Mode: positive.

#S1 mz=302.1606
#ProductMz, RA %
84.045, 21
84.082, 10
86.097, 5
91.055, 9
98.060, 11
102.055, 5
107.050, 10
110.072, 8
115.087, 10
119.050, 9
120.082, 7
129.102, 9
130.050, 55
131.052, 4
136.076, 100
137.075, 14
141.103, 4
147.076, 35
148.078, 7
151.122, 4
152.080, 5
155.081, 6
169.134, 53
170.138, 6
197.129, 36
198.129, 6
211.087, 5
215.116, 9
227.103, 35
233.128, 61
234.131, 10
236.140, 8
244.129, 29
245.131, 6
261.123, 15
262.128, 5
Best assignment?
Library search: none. No confident formula. Fragments with one fitting formula: 115.087 C5H11N2O+, 84.082 C5H10N+, 84.045 C4H6NO+. Often a marker: 84.045 (glutamate or glutamine fragment); isomers are possible. RT = 2.6 min

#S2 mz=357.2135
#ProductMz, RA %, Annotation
84.045, 24, C4H6NO+
84.082, 26, C5H10N+
86.097, 11, C5H12N+
101.070, 10, C4H9N2O+
102.056, 10, C4H8NO2+
115.087, 51, C5H11N2O+
116.071, 19, C5H10NO2+
120.081, 27, C8H10N+
129.103, 100, C6H13N2O+
130.050, 25, C5H8NO3+
130.106, 8, 
148.060, 23, C5H10NO4+
169.076, 13, C11H9N2+ (C5H20N2O5 lost)
181.097, 7, C9H13N2O2+ (C7H16N2O3 lost)
181.133, 19, C10H17N2O+ (C6H12N2O4 lost)
183.149, 24, C10H19N2O+ (C6H10N2O4 lost)
195.113, 6, C10H15N2O2+ (C6H14N2O3 lost)
196.145, 6, C10H18N3O+ (C6H11NO4 lost)
197.128, 11, C10H17N2O2+ (C6H12N2O3 lost)
198.124, 28, C9H16N3O2+ (C7H13NO3 lost)
200.176, 12, C10H22N3O+ (C6H7NO4 lost)
210.160, 20, C11H20N3O+ (C5H9NO4 lost)
212.140, 5, C10H18N3O2+ (C6H11NO3 lost)
214.154, 9, C10H20N3O2+ (C6H9NO3 lost)
217.134, 45, C13H17N2O+ (C3H12N2O4 lost)
226.119, 79, C10H16N3O3+ (C6H13NO2 lost)
227.120, 12, 
228.170, 12, C11H22N3O2+ (C5H7NO3 lost)
245.128, 6, C14H17N2O2+ (C2H12N2O3 lost)
263.139, 40, C14H19N2O3+ (C2H10N2O2 lost)
294.181, 10, C15H24N3O3+ (CH5NO2 lost)
308.196, 5, 
311.209, 5, C15H27N4O3+ (CH2O2 lost)
325.222, 9, 
339.203, 9, C16H27N4O4+ (H2O lost)
342.249, 11, 
Which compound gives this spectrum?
Likely formula C16H28N4O5 ([M+H]+, ion C16H29N4O5+). RT = 2.7 min.
Chance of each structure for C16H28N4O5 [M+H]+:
- Pro-Gln-Ile, CCC(C)C(NC(=O)C(CCC(N)=O)NC(=O)C1CCCN1)C(=O)O 16%
- other 84%

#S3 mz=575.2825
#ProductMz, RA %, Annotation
112.087, 9, C5H10N3+
115.087, 3, 
120.081, 16, C8H10N+
127.087, 6, C6H11N2O+
155.082, 11, C7H11N2O2+
157.109, 8, C6H13N4O+
169.109, 17, C7H13N4O+
175.090, 4, 
195.114, 3, 
197.104, 17, 
198.123, 3, 
214.130, 4, 
216.098, 4, 
217.082, 5, 
217.134, 34, C13H17N2O+
218.136, 5, 
226.119, 10, C10H16N3O3+
234.109, 4, C8H16N3O5+
245.129, 21, C14H17N2O2+
246.132, 3, 
263.138, 4, 
302.150, 4, C16H20N3O3+
323.170, 3, 
331.161, 26, 
332.163, 4, 
413.229, 9, 
428.214, 37, 
429.217, 8, 
430.255, 4, 
441.224, 4, 
459.236, 5, 
476.261, 10, 
556.288, 16, 
557.290, 7, 
573.315, 100, 
575.285, 9, C27H39N6O8+ precursor
What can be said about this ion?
Likely formula C27H38N6O8 ([M+H]+, ion C27H39N6O8+). RT = 2.9 min.
Chance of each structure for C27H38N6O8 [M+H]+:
- NC(=O)CCC(NC(=O)C1CCCN1C(=O)C1CCCN1C(=O)C(N)Cc1ccccc1)C(=O)NC(CO)C(=O)O 43%
- other 57%

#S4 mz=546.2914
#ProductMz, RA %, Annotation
86.097, 3, 
116.071, 14, C5H10NO2+
129.102, 4, 
136.075, 20, C8H10NO+
137.079, 3, 
143.117, 14, C7H15N2O+
171.112, 8, C8H15N2O2+
173.126, 3, 
183.149, 12, C10H19N2O+
189.123, 5, C8H17N2O3+
197.129, 3, 
200.139, 5, C9H18N3O2+
201.122, 4, C9H17N2O3+
203.104, 3, 
211.144, 9, C11H19N2O2+
213.160, 4, 
215.139, 3, 
217.081, 2, 
217.132, 3, 
226.119, 3, 
228.134, 3, 
229.119, 4, 
229.153, 4, C11H21N2O3+
233.129, 100, C13H17N2O2+
234.131, 12, 
235.140, 4, C8H19N4O4+
244.130, 3, 
261.123, 44, C14H17N2O3+
262.126, 9, 
263.137, 3, 
268.166, 7, C13H22N3O3+
279.133, 18, 
280.136, 3, 
286.175, 14, 
376.186, 15, 
377.189, 3, 
Annotation?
Tentatively CC(N)C(=O)NC(C(=O)N1CCCC1C(=O)NC(Cc1ccc(O)cc1)C(=O)N1CCCC1C(=O)O)C(C)C or a related isomer (C27H39N5O7, [M+H]+). RT = 3.0 min.
Chance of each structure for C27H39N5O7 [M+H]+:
- CC(N)C(=O)NC(C(=O)N1CCCC1C(=O)NC(Cc1ccc(O)cc1)C(=O)N1CCCC1C(=O)O)C(C)C 61%
- other 39%

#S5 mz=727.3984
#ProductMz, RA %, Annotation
127.087, 2, 
155.082, 13, C7H11N2O2+
186.124, 13, C8H16N3O2+
187.071, 2, 
197.129, 2, 
214.119, 6, C9H16N3O3+
215.139, 3, 
229.155, 3, 
231.170, 4, 
243.134, 4, 
244.130, 4, 
256.130, 6, 
284.125, 82, 
285.127, 9, 
300.155, 4, 
369.213, 18, 
370.216, 4, 
397.209, 41, 
398.211, 8, 
415.219, 3, 
496.275, 5, 
497.233, 3, 
514.288, 100, 
515.290, 25, 
516.291, 5, 
553.333, 2, 
610.319, 6, 
727.397, 7, C32H55N8O11+ precursor
Annotation?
Tentative composition C32H55N8O11+. RT = 3.2 min

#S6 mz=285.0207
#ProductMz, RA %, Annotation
92.050, 46, C6H6N+ (C4H4ClN3O2S lost)
93.053, 3, 
108.045, 100, C6H6NO+ (C4H4ClN3OS lost)
109.048, 4, 
110.070, 9, C5H8N3+ (C5H2ClNO2S lost)
120.081, 4, C8H10N+ (C2ClN3O2S lost)
130.016, 14, C4H5ClN3+ (C6H5NO2S lost)
130.065, 5, C9H8N+ (CH2ClN3O2S lost)
132.015, 2, 
156.011, 48, C6H6NO2S+ (C4H4ClN3 lost)
157.015, 4, 
178.134, 5, 
223.156, 4, 
245.131, 3, 
Annotation?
[M+H]+ of C10H9ClN4O2S, probably Sulfachloropyridazine, Nc1ccc(S(=O)(=O)Nc2ccc(Cl)nn2)cc1. RT = 3.2 min.
Chance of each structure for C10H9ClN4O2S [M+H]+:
- Sulfachloropyridazine, Nc1ccc(S(=O)(=O)Nc2ccc(Cl)nn2)cc1 87%
- Sulfaclozine, Nc1ccc(S(=O)(=O)Nc2cncc(Cl)n2)cc1 4%
- other 9%

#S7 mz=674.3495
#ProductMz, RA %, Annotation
120.081, 32, C8H10N+
126.055, 8, C6H8NO2+
183.149, 10, C10H19N2O+
195.112, 8, C10H15N2O2+
198.124, 9, C9H16N3O2+
211.143, 13, 
213.123, 8, C10H17N2O3+
215.138, 8, C10H19N2O3+
217.133, 72, C13H17N2O+
218.136, 9, 
226.119, 30, C10H16N3O3+
227.107, 8, C15H15O2+
229.155, 18, C11H21N2O3+
239.115, 8, 
244.128, 13, 
245.128, 63, C14H17N2O2+
246.132, 9, 
313.149, 10, 
315.164, 9, 
323.170, 12, 
326.206, 14, 
333.174, 8, 
341.182, 11, 
342.181, 9, 
344.180, 9, 
352.197, 9, 
360.192, 9, 
412.218, 8, 
413.203, 8, 
430.229, 47, 
431.230, 9, 
470.236, 11, 
475.215, 10, 
527.281, 100, 
528.285, 26, 
674.349, 66, C32H48N7O9+ precursor
What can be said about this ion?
Likely CC(C)C(NC(=O)C(CO)NC(=O)C(CCC(N)=O)NC(=O)C1CCCN1C(=O)C1CCCN1C(=O)C(N)Cc1ccccc1)C(=O)O or a close isomer (C32H47N7O9, [M+H]+). Class: Polypeptides. RT = 3.4 min.
Chance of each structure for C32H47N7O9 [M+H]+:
- CC(C)C(NC(=O)C(CO)NC(=O)C(CCC(N)=O)NC(=O)C1CCCN1C(=O)C1CCCN1C(=O)C(N)Cc1ccccc1)C(=O)O 72%
- other 28%

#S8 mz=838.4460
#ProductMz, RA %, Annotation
155.082, 8, C7H11N2O2+
183.149, 13, C10H19N2O+
211.144, 3, 
217.134, 7, C13H17N2O+
230.114, 35, 
231.117, 4, 
240.170, 3, 
245.129, 12, 
252.135, 12, 
337.224, 51, 
338.226, 10, 
342.181, 3, 
365.219, 65, 
366.221, 11, 
399.202, 4, 
440.250, 5, 
462.270, 3, 
484.290, 2, 
497.268, 2, 
512.285, 4, 
577.297, 6, 
578.301, 2, 
581.344, 6, 
582.347, 3, 
594.325, 100, 
595.328, 26, 
596.329, 5, 
609.339, 24, 
610.343, 7, 
741.394, 5, C36H53N8O9+ (C5H7NO lost)
821.420, 2, 
838.448, 88, C41H60N9O10+ precursor
Annotation?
Tentatively CCC(C)C(NC(=O)C1CCCN1C(=O)CNC(=O)C1CCCN1C(=O)C(Cc1ccccc1)NC(=O)C1CCCN1)C(=O)N1CCCC1C(=O)NC(CC(N)=O)C(=O)O or a related isomer (C41H59N9O10, [M+H]+). RT = 3.5 min.
Chance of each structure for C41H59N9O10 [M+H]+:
- CCC(C)C(NC(=O)C1CCCN1C(=O)CNC(=O)C1CCCN1C(=O)C(Cc1ccccc1)NC(=O)C1CCCN1)C(=O)N1CCCC1C(=O)NC(CC(N)=O)C(=O)O 52%
- CC(C)CC(NC(=O)C1CCCN1C(=O)CNC(=O)C1CCCN1C(=O)C(Cc1ccccc1)NC(=O)C1CCCN1)C(=O)N1CCCC1C(=O)NC(CC(N)=O)C(=O)O (in silico) 5%
- other 43%

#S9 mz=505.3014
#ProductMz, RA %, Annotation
86.097, 7, C5H12N+
110.071, 5, C5H8N3+
115.087, 3, 
116.072, 7, C5H10NO2+
120.080, 7, C8H10N+
125.076, 3, 
127.087, 2, 
129.102, 3, 
130.069, 3, 
136.076, 31, C8H10NO+
137.080, 4, 
159.091, 2, 
169.134, 2, 
183.149, 11, C10H19N2O+
185.094, 2, 
197.128, 3, 
199.109, 4, C9H15N2O3+
200.115, 2, 
211.144, 4, C11H19N2O2+
213.089, 5, C9H13N2O4+
217.132, 6, 
218.136, 2, 
227.106, 4, C15H15O2+
229.094, 3, 
229.155, 100, C11H21N2O3+
230.157, 16, 
244.127, 3, 
245.129, 3, 
249.086, 3, 
249.158, 14, 
259.108, 2, 
277.118, 2, 
316.127, 2, 
362.189, 2, 
390.182, 8, 
391.183, 4, 
Identity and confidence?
Tentatively CCC(C)C(NC(=O)C1CCCN1C(=O)C(NC(=O)C(N)Cc1ccc(O)cc1)C(C)CC)C(=O)O or a related isomer (C26H40N4O6, [M+H]+). RT = 3.5 min.
Chance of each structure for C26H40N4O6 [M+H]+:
- CCC(C)C(NC(=O)C1CCCN1C(=O)C(NC(=O)C(N)Cc1ccc(O)cc1)C(C)CC)C(=O)O 38%
- CCC(C)C(NC(=O)C1CCCN1C(=O)C(CC(C)C)NC(=O)C(N)Cc1ccc(O)cc1)C(=O)O (in silico) 3%
- CCC(C)C(NC(=O)C(N)Cc1ccc(O)cc1)C(=O)N1CCCC1C(=O)NC(CC(C)C)C(=O)O (in silico) 3%
- other 56%

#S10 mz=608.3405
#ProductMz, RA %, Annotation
116.071, 29, C5H10NO2+
141.101, 6, 
152.046, 6, C6H6N3O2+
155.081, 9, C7H11N2O2+
167.117, 6, C9H15N2O+
183.150, 100, C10H19N2O+
184.152, 14, 
195.113, 26, C10H15N2O2+
197.129, 7, C10H17N2O2+
209.128, 7, C11H17N2O2+
211.145, 77, C11H19N2O2+
212.147, 9, 
213.124, 24, C10H17N2O3+
217.133, 5, C13H17N2O+
223.108, 6, C11H15N2O3+
229.155, 22, C11H21N2O3+
237.130, 10, 
255.146, 16, 
263.139, 10, C14H19N2O3+
265.130, 12, 
266.151, 5, C13H20N3O3+
283.140, 22, 
320.161, 100, 
321.162, 18, 
326.207, 47, 
327.211, 8, 
344.182, 14, 
352.198, 8, 
360.190, 13, 
362.183, 8, 
380.193, 23, 
405.249, 6, 
433.244, 18, 
434.244, 6, 
465.280, 14, 
493.277, 11, 
What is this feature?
Likely formula C28H45N7O8 ([M+H]+, ion C28H46N7O8+). RT = 3.5 min

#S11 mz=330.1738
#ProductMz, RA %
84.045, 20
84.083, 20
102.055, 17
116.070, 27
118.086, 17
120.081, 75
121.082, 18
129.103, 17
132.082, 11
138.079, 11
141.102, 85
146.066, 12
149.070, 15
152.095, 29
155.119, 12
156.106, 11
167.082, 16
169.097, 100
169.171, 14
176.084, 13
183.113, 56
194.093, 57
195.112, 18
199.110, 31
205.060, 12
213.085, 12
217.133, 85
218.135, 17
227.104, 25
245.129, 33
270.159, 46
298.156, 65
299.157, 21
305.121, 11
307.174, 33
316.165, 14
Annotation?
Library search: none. No confident formula. Fragments with one fitting formula: 169.171 C10H21N2+, 118.086 C5H12NO2+, 116.070 C5H10NO2+, 102.055 C4H8NO2+. RT = 3.5 min

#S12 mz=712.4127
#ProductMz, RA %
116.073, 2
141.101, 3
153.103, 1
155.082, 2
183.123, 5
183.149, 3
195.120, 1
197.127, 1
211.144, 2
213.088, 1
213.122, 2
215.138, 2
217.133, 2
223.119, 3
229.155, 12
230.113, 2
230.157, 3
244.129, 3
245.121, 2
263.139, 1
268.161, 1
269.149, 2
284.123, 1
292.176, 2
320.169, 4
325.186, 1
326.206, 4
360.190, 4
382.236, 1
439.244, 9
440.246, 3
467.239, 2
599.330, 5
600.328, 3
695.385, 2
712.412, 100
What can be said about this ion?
Tentative composition C33H56N7O10+. The selected precursor is its M+2 isotope peak. RT = 3.6 min

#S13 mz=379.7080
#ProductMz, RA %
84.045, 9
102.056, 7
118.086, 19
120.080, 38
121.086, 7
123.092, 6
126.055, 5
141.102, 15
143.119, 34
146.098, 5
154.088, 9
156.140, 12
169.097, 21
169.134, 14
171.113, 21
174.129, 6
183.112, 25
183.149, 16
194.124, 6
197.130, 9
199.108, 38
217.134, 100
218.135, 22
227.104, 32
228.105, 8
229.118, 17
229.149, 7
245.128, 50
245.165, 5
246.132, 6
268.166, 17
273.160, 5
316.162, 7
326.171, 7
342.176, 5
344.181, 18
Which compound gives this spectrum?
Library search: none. No confident formula. Fragments with one fitting formula: 154.088 C8H12NO2+, 118.086 C5H12NO2+, 102.056 C4H8NO2+. RT = 3.7 min

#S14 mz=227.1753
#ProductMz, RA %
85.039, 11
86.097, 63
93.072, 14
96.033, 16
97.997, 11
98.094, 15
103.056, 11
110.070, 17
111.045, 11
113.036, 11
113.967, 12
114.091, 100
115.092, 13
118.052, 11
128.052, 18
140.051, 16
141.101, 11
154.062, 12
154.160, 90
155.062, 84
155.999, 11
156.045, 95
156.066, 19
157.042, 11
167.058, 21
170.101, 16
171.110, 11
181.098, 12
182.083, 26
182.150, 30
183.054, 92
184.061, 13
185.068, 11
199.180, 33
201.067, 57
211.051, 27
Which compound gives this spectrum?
Tentative composition C12H23N2O2+. Some main peaks are unassigned, so the spectrum may be mixed. RT = 3.8 min

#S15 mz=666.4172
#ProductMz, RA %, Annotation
86.097, 2, 
126.055, 2, 
183.112, 2, 
183.149, 4, C10H19N2O+
195.112, 3, 
200.140, 4, C9H18N3O2+
211.107, 3, 
211.144, 6, C11H19N2O2+
228.134, 26, C10H18N3O3+
229.155, 43, C11H21N2O3+
230.158, 5, 
325.185, 5, 
326.207, 100, 
327.210, 16, 
328.212, 3, 
341.217, 3, 
353.180, 3, 
439.289, 6, 
440.293, 2, 
Which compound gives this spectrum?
Likely formula C32H55N7O8 ([M+H]+, ion C32H56N7O8+). RT = 3.9 min

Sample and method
Source given for the study: environmental samples
MS platform: maXis
Preparation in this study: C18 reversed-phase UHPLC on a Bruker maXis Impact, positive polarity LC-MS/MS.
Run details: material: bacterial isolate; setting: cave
Dataset: Cave Bacteria Metabolic Profiling
